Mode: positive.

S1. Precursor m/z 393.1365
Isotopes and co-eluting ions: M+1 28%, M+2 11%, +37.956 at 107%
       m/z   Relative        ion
    57.033       39.0   C3H5O+
    69.031       32.9
   107.048       27.5   C7H7O+
   121.025       23.3 C5H3N3O+•
   126.034       24.0
   134.076       21.7
   147.088       30.7
   160.112       24.0
   161.068       23.0
   173.075       23.6
   188.080       32.6 C10H10N3O+
   214.059       34.5 C11H8N3O2+ (loss of C6H13NO5)
   217.046       22.0
   217.095       22.4 C12H13N2O2+ (loss of C5H8N2O5)
   259.080       63.6 C12H11N4O3+ (loss of C5H10O4)
   335.119       22.4
   378.124       34.5
   393.135      100.0 C17H21N4O7+ (precursor)
-> Ion formula probably C17H21N4O7+. tR 442 s. CE 20.
Chance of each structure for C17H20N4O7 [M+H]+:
  Cc1cc2nc3c(=O)[nH]c(=O)nc-3n(CC(O)C(O)C(O)CO)c2cc1CO (20%)
  COc1cc2c(cc1C)nc1c(=O)[nH]c(=O)nc-1n2CC(O)C(O)C(O)CO (10%)
  none of these (70%)

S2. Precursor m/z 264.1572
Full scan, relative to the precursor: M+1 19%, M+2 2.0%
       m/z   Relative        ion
    41.038       19.8    C3H5+
    43.018        8.3   C2H3O+
    44.049        8.4   C2H6N+
    45.033        7.0   C2H5O+
    53.038        8.8    C4H5+
    56.048        6.6   C3H6N+
    61.039        7.3
    62.059        7.4  C2H8NO+
    70.064       12.4 C4H8N+ (loss of C11H14O3)
    88.075       28.3 C4H10NO+ (loss of C11H12O2)
    91.052       15.2
   121.064       26.4 C8H9O+ (loss of C7H13NO2)
   128.105       24.4 C7H14NO+ (loss of C8H8O2)
   130.048       16.6 C5H8NO3+ (loss of C10H14)
   149.094      100.0 C10H13O+ (loss of C5H9NO2)
   150.097       11.3
   177.089       17.6 C11H13O2+ (loss of C4H9NO)
   264.156       73.1 C15H22NO3+ (precursor)
-> C15H22NO3+; most likely C15H21NO3 as [M+H]+. No structure assigned. tR 443 s. CE 20.
Chance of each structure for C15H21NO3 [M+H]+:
  1-(4-methoxyphenyl)-2-methyl-2-morpholin-4-ylpropan-1-one, COc1ccc(C(=O)C(C)(C)N2CCOCC2)cc1 (29%)
  1-(2-methoxyphenyl)-2-methyl-2-morpholin-4-ylpropan-1-one, COc1ccccc1C(=O)C(C)(C)N1CCOCC1 (3%)
  none of these (68%)

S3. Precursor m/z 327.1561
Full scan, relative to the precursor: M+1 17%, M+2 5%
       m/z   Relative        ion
    43.053       21.4    C3H7+
    45.034       32.3   C2H5O+
    55.017       22.9   C3H3O+
    55.054       17.4    C4H7+
    57.033       25.3   C3H5O+
    85.028       24.1  C4H5O2+
   103.054       23.2    C8H7+
   131.047       17.1 C9H7O+ (loss of C11H16O3)
   133.064       21.8 C9H9O+ (loss of C11H14O3)
   137.058      100.0 C8H9O2+ (loss of C12H14O2)
   138.062       18.3
   139.108       20.3
   145.063       17.9 C10H9O+ (loss of C10H14O3)
   163.073       64.8
   165.089       14.9
   167.105       48.4 C10H15O2+ (loss of C10H8O2)
   171.080       16.4 C12H11O+ (loss of C8H12O3)
   269.135       16.7
-> C20H23O4+; most likely C20H22O4 as [M+H]+. No structure assigned. tR 444 s. CE 20.

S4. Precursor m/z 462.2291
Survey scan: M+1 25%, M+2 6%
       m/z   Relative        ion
    43.019        5.4
    57.034        9.4   C3H5O+
    67.052        6.0
    85.028       34.8  C4H5O2+
   147.114        5.7
   151.073        6.0 C9H11O2+
   161.107        5.5
   227.127       19.6
   267.129       14.6
   285.075       30.5
   286.073        5.7
   286.141       10.6
   286.199       91.4 C15H28NO4+ (loss of C6H8O6)
   287.089        5.5
   287.143        5.5
   287.202        8.7
   288.174        6.2
   462.229      100.0 C21H36NO10+ (precursor)
-> Ion formula probably C21H36NO10+. tR 445 s. CE 20.

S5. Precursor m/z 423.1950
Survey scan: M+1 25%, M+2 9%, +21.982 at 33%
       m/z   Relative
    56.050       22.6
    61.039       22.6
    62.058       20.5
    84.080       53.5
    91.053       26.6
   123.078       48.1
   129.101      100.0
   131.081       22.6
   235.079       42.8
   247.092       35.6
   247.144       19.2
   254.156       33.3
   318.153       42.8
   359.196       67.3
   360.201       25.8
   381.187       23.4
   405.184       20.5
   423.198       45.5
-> Neutral losses: H2O to 405.184. Fragments with one fitting formula: 131.081 C5H11N2O2+, 129.101 C6H13N2O+, 84.080 C5H10N+. tR 446 s. CE 20.

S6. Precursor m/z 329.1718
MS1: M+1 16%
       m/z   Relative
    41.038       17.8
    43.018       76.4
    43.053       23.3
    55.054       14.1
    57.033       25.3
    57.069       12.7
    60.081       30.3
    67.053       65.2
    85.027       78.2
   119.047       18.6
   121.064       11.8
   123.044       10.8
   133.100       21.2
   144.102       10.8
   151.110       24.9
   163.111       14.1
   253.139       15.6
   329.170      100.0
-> Fragments with one fitting formula: 163.111 C11H15O+, 133.100 C10H13+, 121.064 C8H9O+, 67.053 C5H7+, 60.081 C3H10N+, 57.069 C4H9+, 57.033 C3H5O+, 55.054 C4H7+, 43.018 C2H3O+, 41.038 C3H5+. tR 446 s. CE 20.

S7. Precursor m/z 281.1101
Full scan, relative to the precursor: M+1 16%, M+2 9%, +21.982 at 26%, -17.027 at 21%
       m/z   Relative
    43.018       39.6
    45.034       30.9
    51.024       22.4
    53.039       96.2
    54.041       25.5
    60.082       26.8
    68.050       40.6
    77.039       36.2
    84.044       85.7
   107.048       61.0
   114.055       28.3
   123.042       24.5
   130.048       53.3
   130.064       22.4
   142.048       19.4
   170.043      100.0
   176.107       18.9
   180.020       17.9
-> Fragments with one fitting formula: 130.064 C9H8N+, 84.044 C4H6NO+, 53.039 C4H5+. tR 447 s. CE 20.

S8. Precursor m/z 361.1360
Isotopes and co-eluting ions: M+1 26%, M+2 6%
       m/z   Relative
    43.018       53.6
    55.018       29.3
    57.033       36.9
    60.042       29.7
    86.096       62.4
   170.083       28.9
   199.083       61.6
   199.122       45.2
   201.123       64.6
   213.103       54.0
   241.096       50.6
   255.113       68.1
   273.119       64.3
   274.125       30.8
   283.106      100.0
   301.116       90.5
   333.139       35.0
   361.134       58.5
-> Neutral losses: C2H4O2 to 301.116. Fragments with one fitting formula: 86.096 C5H12N+, 57.033 C3H5O+, 55.018 C3H3O+, 43.018 C2H3O+. tR 448 s. CE 20.

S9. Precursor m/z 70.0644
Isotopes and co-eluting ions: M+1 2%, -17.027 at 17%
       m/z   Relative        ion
    43.054       93.0 C3H7+ (loss of HCN)
    48.962       20.9
    57.655       20.9
    70.066      100.0 C4H8N+ (precursor)
-> Composition C4H8N+; not identified further. This scan alone may not settle the call. tR 448 s. CE 20.

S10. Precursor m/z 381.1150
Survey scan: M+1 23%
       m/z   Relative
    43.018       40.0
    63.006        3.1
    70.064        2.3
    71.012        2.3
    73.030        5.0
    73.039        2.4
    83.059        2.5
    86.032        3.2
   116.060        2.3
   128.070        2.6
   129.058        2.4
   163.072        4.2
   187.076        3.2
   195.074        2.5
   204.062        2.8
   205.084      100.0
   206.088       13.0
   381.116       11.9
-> Neutral losses: C6H8O6 to 205.084. Fragments with one fitting formula: 43.018 C2H3O+. tR 448 s. CE 20.

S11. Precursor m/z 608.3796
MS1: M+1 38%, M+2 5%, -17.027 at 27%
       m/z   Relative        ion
    43.054        7.5    C3H7+
    45.033      100.0   C2H5O+
   105.033        5.7   C7H5O+
   133.084       20.6 C6H13O3+
   148.072        5.0
   177.111       13.6 C8H17O4+
   180.101        7.7 C10H14NO2+
   211.142        8.2
   249.015        5.8
   266.121        6.4 C10H20NO7+
   297.184        5.9
   309.188        6.1 C14H29O7+
   353.210       10.6
   564.825        6.0
   591.354       19.0 C26H55O14+ (loss of NH3)
   592.357       17.8
   606.579        7.1
   608.376       38.5 C26H58NO14+ (precursor)
-> [M+NH4]+ of C26H54O14; best candidate, uncertain: HO-PEG13-OH, OCCOCCOCCOCCOCCOCCOCCOCCOCCOCCOCCOCCOCCO. Class: Organooxygen compounds. tR 450 s. CE 20.
Chance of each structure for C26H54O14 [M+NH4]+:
  HO-PEG13-OH, OCCOCCOCCOCCOCCOCCOCCOCCOCCOCCOCCOCCOCCO (63%)
  none of these (37%)

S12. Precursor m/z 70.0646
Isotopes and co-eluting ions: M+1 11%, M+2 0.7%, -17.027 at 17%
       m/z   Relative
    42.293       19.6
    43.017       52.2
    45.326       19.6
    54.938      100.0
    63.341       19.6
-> Composition C4H8N+; not identified further. This scan alone may not settle the call. Some main peaks are unassigned, so the spectrum may be mixed. tR 450 s. CE 20.

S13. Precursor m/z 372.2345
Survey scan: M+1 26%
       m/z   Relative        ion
    41.038        7.8    C3H5+
    43.054       20.2    C3H7+
    44.050        7.0   C2H6N+
    45.058        9.2
    53.038       12.3    C4H5+
    55.054        8.4    C4H7+
    57.070        7.4    C4H9+
    60.081       37.6  C3H10N+
    67.054       11.0    C5H7+
    71.049        7.1   C4H7O+
    85.027        9.5
   133.099        9.1  C10H13+
   169.117        7.7
   177.053       10.6 C10H9O3+ (loss of C9H25NO3)
   178.052        7.1
   195.063       14.3 C10H11O4+ (loss of C9H23NO2)
   198.146        7.0
   372.233      100.0 C19H34NO6+ (precursor)
-> Ion formula probably C19H34NO6+. tR 450 s. CE 20.

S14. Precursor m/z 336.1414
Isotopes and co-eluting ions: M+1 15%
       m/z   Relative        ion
    41.037        9.9    C3H5+
    42.034        8.5   C2H4N+
    45.036        8.1
    53.036        9.2
    57.033       25.6   C3H5O+
    60.081       26.2  C3H10N+
    85.028      100.0  C4H5O2+
    85.064       15.0   C5H9O+
    91.054       17.0    C7H7+
   120.082        8.3
   125.022       38.0  C6H5O3+
   129.078       12.4
   130.049       13.2 C5H8NO3+
   161.104        8.3
   175.038       23.7 C10H7O3+ (loss of C7H15NO3)
   193.048       32.4 C10H9O4+ (loss of C7H13NO2)
   277.068       51.8 C14H13O6+ (loss of C3H9N)
   336.142       64.4 C17H22NO6+ (precursor)
-> Ion formula probably C17H22NO6+. tR 451 s. CE 20.

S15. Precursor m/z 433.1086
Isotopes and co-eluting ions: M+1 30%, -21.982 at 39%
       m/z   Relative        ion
    55.055        6.3
    95.048       12.0   C6H7O+
   107.047        4.7   C7H7O+
   121.145        4.2
   123.043       20.9  C7H7O2+
   135.044        7.8  C8H7O2+
   136.045        4.5
   163.039       13.5  C9H7O3+
   195.098        3.9
   199.074        5.3 C13H11O2+
   225.106        4.1
   237.155        4.6
   257.079      100.0 C15H13O4+ (loss of C6H8O6)
   257.131        4.5
   258.082        8.0
   312.738        4.7
   342.276        3.8
   402.296        7.7
-> Composition C21H21O10+; not identified further. This scan alone may not settle the call. tR 452 s. CE 20.

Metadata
Sample origin: Homo sapiens
Instrument: Bruker TIMS tof MS
Sample metadata: material: urine; extract: FASP residue (concentrate); chromatography: Reversed phase; Bruker Intensity Solo 1.8 C18-2 (2.1 × 100 mm 1.8 μm 90 Å)
Dataset: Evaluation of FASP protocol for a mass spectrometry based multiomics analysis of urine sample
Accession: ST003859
